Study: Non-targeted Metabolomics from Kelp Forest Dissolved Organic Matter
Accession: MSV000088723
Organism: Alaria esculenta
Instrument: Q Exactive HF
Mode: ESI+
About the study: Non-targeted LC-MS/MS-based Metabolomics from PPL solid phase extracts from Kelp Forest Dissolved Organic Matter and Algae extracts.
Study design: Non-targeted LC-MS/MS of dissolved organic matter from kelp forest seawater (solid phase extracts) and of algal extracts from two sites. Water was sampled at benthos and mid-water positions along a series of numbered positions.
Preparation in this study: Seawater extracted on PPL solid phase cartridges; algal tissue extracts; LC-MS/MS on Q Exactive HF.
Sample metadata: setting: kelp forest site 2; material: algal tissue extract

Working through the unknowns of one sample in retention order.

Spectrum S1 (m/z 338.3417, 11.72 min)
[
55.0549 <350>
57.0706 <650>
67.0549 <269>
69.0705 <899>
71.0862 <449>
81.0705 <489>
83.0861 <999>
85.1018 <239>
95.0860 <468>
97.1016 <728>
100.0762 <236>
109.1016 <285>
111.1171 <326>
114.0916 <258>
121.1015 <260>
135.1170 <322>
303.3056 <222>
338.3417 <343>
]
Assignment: C22H44NO+; most likely C22H43NO as [M+H]+. No structure assigned. Confidence 0.94.
Peak assignments: 338.3417 precursor; 303.3056 C22H39+ (H2O + NH3 lost); 135.1170 C10H15+; 121.1015 C9H13+; 114.0916 C6H12NO+; 111.1171 C8H15+; 109.1016 C8H13+; 100.0762 C5H10NO+; 97.1016 C7H13+; 95.0860 C7H11+; 85.1018 C6H13+; 83.0861 C6H11+; 81.0705 C6H9+; 71.0862 C5H11+; 69.0705 C5H9+; 67.0549 C5H7+; 57.0706 C4H9+; 55.0549 C4H7+

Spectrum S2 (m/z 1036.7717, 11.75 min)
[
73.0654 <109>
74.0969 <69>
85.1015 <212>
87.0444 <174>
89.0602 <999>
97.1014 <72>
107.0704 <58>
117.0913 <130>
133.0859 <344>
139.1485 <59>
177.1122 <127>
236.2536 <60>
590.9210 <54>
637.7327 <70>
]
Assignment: C52H110NO18+; most likely C52H106O18 as [M+NH4]+. No structure assigned. Confidence 0.81.
Peak assignments: 177.1122 C8H17O4+; 139.1485 C10H19+; 133.0859 C6H13O3+; 117.0913 C6H13O2+; 107.0704 C4H11O3+; 97.1014 C7H13+; 89.0602 C4H9O2+; 87.0444 C4H7O2+; 85.1015 C6H13+; 73.0654 C4H9O+
Structure candidates for C52H106O18 [M+NH4]+, most likely first: CCCCCCCCCCCCCCCCCCOCCOCCOCCOCCOCCOCCOCCOCCOCCOCCOCCOCCOCCOCCOCCOCCOCCO, p=0.48; other, p=0.52

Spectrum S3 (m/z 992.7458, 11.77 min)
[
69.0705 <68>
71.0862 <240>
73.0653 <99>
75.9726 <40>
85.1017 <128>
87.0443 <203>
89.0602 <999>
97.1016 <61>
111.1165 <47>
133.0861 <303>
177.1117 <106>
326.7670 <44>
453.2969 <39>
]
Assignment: [M+NH4]+ of C50H102O17; a weak lead is CCCCCCCCCCCCCCCCCCOCCOCCOCCOCCOCCOCCOCCOCCOCCOCCOCCOCCOCCOCCOCCOCCO or something close to it. Confidence 0.52.
Peak assignments: 177.1117 C8H17O4+; 133.0861 C6H13O3+; 111.1165 C8H15+; 97.1016 C7H13+; 89.0602 C4H9O2+; 87.0443 C4H7O2+; 85.1017 C6H13+; 73.0653 C4H9O+; 71.0862 C5H11+; 69.0705 C5H9+
Structure candidates for C50H102O17 [M+NH4]+, most likely first: CCCCCCCCCCCCCCCCCCOCCOCCOCCOCCOCCOCCOCCOCCOCCOCCOCCOCCOCCOCCOCCOCCO, p=0.40; CC(C)CCCCCCCCCCCCCCCOCCOCCOCCOCCOCCOCCOCCOCCOCCOCCOCCOCCOCCOCCOCCOCCO, p=0.07; other, p=0.53

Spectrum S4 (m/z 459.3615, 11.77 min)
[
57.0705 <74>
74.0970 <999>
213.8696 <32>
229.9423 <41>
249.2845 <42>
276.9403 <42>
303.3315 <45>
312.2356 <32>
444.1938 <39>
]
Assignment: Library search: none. Candidate ion formulas, none certain: C25H51N2O3S+ 0.12. By mass alone: 74.0970 C4H12N+.

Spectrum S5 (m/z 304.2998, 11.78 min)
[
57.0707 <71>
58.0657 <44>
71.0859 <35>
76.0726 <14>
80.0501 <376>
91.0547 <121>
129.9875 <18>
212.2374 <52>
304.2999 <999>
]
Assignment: Likely Benzododecinium, CCCCCCCCCCCC[N+](C)(C)Cc1ccccc1 or a close isomer (C21H38N, [M]+). Confidence 0.71.
Peak assignments: 304.2999 precursor; 212.2374 C14H30N+ (C7H8 lost); 91.0547 C7H7+; 80.0501 C5H6N+; 71.0859 C5H11+; 58.0657 C3H8N+; 57.0707 C4H9+
Structure candidates for C21H38N [M]+, most likely first: Benzododecinium, CCCCCCCCCCCC[N+](C)(C)Cc1ccccc1, p=0.71; Cetylpyridinium, CCCCCCCCCCCCCCCC[n+]1ccccc1, p=0.06; other, p=0.23

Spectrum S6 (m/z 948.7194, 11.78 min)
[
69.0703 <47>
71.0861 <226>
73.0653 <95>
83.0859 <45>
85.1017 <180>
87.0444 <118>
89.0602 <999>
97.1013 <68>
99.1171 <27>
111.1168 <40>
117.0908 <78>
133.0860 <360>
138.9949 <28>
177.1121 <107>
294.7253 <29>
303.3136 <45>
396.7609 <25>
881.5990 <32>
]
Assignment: C48H102NO16+; most likely C48H98O16 as [M+NH4]+. No structure assigned. Confidence 0.86.
Peak assignments: 177.1121 C8H17O4+; 133.0860 C6H13O3+; 117.0908 C6H13O2+; 111.1168 C8H15+; 97.1013 C7H13+; 89.0602 C4H9O2+; 87.0444 C4H7O2+; 85.1017 C6H13+; 83.0859 C6H11+; 73.0653 C4H9O+; 71.0861 C5H11+; 69.0703 C5H9+
Structure candidates for C48H98O16 [M+NH4]+, most likely first: CCCCCCCCCCCCCCCCCCOCCOCCOCCOCCOCCOCCOCCOCCOCCOCCOCCOCCOCCOCCOCCO, p=0.48; other, p=0.52

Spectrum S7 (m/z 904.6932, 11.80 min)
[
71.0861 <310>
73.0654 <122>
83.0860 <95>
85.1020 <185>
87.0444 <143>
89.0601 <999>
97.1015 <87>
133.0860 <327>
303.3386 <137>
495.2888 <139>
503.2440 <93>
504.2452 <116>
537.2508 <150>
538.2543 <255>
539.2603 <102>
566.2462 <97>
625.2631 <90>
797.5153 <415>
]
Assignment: C46H98NO15+; most likely C46H94O15 as [M+NH4]+. No structure assigned. Class: Organooxygen compounds. Confidence 0.87.
Peak assignments: 133.0860 C6H13O3+; 97.1015 C7H13+; 89.0601 C4H9O2+; 87.0444 C4H7O2+; 85.1020 C6H13+; 83.0860 C6H11+; 73.0654 C4H9O+; 71.0861 C5H11+
Structure candidates for C46H94O15 [M+NH4]+, most likely first: CCCCCCCCCCCCCCCCCCOCCOCCOCCOCCOCCOCCOCCOCCOCCOCCOCCOCCOCCOCCO, p=0.49; other, p=0.51

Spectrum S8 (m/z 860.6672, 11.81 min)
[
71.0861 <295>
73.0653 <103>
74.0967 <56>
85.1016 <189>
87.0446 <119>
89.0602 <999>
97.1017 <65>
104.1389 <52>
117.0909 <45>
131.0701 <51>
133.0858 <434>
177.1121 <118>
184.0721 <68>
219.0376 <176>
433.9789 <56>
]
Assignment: [M+NH4]+ of C44H90O14; a weak lead is CCCCCCCCCCCCCCCCCCOCCOCCOCCOCCOCCOCCOCCOCCOCCOCCOCCOCCOCCO or something close to it. Confidence 0.52.
Peak assignments: 219.0376 C7H9NO7+•; 177.1121 C8H17O4+; 133.0858 C6H13O3+; 131.0701 C6H11O3+; 117.0909 C6H13O2+; 97.1017 C7H13+; 89.0602 C4H9O2+; 87.0446 C4H7O2+; 85.1016 C6H13+; 73.0653 C4H9O+; 71.0861 C5H11+
Structure candidates for C44H90O14 [M+NH4]+, most likely first: CCCCCCCCCCCCCCCCCCOCCOCCOCCOCCOCCOCCOCCOCCOCCOCCOCCOCCOCCO, p=0.52; other, p=0.48

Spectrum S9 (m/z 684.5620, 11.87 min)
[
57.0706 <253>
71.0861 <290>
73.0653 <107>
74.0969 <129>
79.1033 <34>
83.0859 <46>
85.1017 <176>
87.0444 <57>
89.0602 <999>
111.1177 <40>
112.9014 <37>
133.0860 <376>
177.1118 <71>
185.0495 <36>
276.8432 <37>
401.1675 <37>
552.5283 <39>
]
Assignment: [M+NH4]+ of C36H74O10; a weak lead is CCCCCCCCCCCCCCCCCCOCCOCCOCCOCCOCCOCCOCCOCCOCCO or something close to it. Class: Organooxygen compounds. Confidence 0.53.
Peak assignments: 111.1177 C8H15+; 87.0444 C4H7O2+; 85.1017 C6H13+; 83.0859 C6H11+; 73.0653 C4H9O+; 71.0861 C5H11+; 57.0706 C4H9+
Structure candidates for C36H74O10 [M+NH4]+, most likely first: CCCCCCCCCCCCCCCCCCOCCOCCOCCOCCOCCOCCOCCOCCOCCO, p=0.53; other, p=0.47

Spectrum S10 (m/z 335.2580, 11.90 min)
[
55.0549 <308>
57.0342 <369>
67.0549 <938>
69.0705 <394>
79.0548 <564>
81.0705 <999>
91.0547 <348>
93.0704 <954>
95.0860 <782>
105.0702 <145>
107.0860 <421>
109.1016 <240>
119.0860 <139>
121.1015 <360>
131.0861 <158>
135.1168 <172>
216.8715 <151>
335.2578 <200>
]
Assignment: Tentatively the lipid MG 18:3 (C21H36O4, [M+H-H2O]+). Confidence 0.69.
Peak assignments: 335.2578 precursor; 135.1168 C10H15+; 131.0861 C10H11+; 121.1015 C9H13+; 119.0860 C9H11+; 109.1016 C8H13+; 107.0860 C8H11+; 105.0702 C8H9+; 95.0860 C7H11+; 93.0704 C7H9+; 91.0547 C7H7+; 81.0705 C6H9+; 79.0548 C6H7+; 69.0705 C5H9+; 67.0549 C5H7+; 57.0342 C3H5O+; 55.0549 C4H7+

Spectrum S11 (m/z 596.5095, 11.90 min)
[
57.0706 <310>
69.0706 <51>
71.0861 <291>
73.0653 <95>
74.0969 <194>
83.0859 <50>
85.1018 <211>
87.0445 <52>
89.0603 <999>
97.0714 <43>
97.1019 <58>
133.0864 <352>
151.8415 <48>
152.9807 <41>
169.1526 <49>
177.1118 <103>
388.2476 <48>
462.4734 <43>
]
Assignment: C32H70NO8+; most likely C32H66O8 as [M+NH4]+. No structure assigned. Class: Organooxygen compounds. Confidence 0.84.
Peak assignments: 97.1019 C7H13+; 87.0445 C4H7O2+; 85.1018 C6H13+; 83.0859 C6H11+; 73.0653 C4H9O+; 71.0861 C5H11+; 69.0706 C5H9+; 57.0706 C4H9+
Structure candidates for C32H66O8 [M+NH4]+, most likely first: CCCCCCCCCCCCCCCCCCOCCOCCOCCOCCOCCOCCOCCO, p=0.49; other, p=0.51

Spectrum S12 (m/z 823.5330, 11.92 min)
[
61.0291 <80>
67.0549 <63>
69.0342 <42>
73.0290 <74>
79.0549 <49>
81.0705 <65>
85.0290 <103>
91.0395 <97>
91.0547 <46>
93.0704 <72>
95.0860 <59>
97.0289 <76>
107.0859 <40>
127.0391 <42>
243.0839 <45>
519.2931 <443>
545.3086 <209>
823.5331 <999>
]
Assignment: Ion formula probably C47H76NaO10+. Confidence 0.67.
Peak assignments: 823.5331 precursor; 545.3086 C29H46NaO8+; 519.2931 C27H44NaO8+; 243.0839 C9H16NaO6+; 127.0391 C6H7O3+; 107.0859 C8H11+; 97.0289 C5H5O2+; 95.0860 C7H11+; 93.0704 C7H9+; 91.0547 C7H7+; 91.0395 C3H7O3+; 85.0290 C4H5O2+; 81.0705 C6H9+; 79.0549 C6H7+; 73.0290 C3H5O2+; 69.0342 C4H5O+; 67.0549 C5H7+; 61.0291 C2H5O2+

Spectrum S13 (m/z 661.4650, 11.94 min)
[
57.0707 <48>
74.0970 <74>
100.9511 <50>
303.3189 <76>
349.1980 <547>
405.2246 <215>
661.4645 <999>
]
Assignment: Ion formula C37H66NaO8+; adduct and structure open.

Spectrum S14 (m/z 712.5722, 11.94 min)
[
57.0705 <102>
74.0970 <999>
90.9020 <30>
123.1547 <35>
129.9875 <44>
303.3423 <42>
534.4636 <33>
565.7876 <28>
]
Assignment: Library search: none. No confident formula. By mass alone: 74.0970 C4H12N+, 57.0705 C4H9+.

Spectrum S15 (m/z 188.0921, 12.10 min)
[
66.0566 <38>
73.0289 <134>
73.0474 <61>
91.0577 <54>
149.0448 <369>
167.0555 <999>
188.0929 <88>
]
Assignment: Likely siloxane background ion. Confidence 0.95.

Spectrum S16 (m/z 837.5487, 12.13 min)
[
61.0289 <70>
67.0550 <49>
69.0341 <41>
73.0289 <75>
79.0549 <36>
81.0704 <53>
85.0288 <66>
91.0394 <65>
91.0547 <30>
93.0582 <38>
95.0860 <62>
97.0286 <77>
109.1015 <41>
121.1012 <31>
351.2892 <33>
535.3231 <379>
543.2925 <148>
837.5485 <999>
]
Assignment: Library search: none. No confident formula. By mass alone: 121.1012 C9H13+, 109.1015 C8H13+, 97.0286 C5H5O2+, 95.0860 C7H11+, 91.0547 C7H7+, 91.0394 C3H7O3+, 85.0288 C4H5O2+, 81.0704 C6H9+, 79.0549 C6H7+, 73.0289 C3H5O2+, 69.0341 C4H5O+, 61.0289 C2H5O2+.

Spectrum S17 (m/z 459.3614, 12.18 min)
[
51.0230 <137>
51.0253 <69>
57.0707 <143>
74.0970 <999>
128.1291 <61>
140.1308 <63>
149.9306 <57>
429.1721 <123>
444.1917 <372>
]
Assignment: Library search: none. No confident formula. By mass alone: 74.0970 C4H12N+, 51.0230 C4H3+.

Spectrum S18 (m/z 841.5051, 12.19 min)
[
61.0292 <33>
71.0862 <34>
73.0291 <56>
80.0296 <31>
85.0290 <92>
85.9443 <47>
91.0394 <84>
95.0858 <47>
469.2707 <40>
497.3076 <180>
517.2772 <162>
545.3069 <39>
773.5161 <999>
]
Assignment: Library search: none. No confident formula. By mass alone: 91.0394 C3H7O3+, 85.0290 C4H5O2+, 73.0291 C3H5O2+.

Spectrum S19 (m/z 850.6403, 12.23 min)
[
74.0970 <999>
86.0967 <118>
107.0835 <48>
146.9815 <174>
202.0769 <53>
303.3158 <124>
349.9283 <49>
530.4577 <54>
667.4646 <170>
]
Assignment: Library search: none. No confident formula. By mass alone: 86.0967 C5H12N+, 74.0970 C4H12N+.

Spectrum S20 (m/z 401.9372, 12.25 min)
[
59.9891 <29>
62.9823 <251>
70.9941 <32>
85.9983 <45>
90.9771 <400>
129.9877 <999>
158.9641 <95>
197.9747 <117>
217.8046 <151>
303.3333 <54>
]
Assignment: Likely inorganic or metal-containing ion. Confidence 0.80.

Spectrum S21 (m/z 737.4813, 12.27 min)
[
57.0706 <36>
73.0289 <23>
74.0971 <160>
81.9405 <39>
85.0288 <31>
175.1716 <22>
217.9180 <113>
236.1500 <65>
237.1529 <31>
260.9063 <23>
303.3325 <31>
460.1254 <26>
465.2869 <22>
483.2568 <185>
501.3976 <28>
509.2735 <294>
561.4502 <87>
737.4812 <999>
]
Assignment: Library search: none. No confident formula. Losses from the precursor: C6H8O6 to 561.4502. By mass alone: 85.0288 C4H5O2+, 74.0971 C4H12N+, 73.0289 C3H5O2+.

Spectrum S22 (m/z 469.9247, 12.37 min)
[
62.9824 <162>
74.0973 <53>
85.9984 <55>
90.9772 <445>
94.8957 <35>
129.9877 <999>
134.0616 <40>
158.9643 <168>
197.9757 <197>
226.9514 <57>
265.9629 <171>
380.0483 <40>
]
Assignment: Likely inorganic or metal-containing ion. Confidence 0.80.

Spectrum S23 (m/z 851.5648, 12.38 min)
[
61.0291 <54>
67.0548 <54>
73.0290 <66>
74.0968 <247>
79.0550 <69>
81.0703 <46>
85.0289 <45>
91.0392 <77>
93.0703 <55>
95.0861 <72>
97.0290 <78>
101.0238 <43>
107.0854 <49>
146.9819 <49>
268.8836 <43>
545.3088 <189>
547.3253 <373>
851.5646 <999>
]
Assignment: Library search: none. No confident formula. By mass alone: 107.0854 C8H11+, 101.0238 C4H5O3+, 97.0290 C5H5O2+, 95.0861 C7H11+, 93.0703 C7H9+, 91.0392 C3H7O3+, 85.0289 C4H5O2+, 81.0703 C6H9+, 74.0968 C4H12N+, 73.0290 C3H5O2+, 67.0548 C5H7+.

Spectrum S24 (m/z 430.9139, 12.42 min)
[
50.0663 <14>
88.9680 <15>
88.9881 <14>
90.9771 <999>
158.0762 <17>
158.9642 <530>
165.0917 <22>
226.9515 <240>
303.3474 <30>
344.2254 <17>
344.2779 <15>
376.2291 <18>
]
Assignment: Likely salt cluster ion: C6H6O12Na7+. Confidence 0.84.

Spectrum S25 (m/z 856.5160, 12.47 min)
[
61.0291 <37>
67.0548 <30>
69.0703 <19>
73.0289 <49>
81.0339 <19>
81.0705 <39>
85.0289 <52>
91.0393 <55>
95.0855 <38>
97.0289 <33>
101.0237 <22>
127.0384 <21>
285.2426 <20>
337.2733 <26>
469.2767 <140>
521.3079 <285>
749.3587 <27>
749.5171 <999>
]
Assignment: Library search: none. No confident formula. By mass alone: 91.0393 C3H7O3+, 85.0289 C4H5O2+.
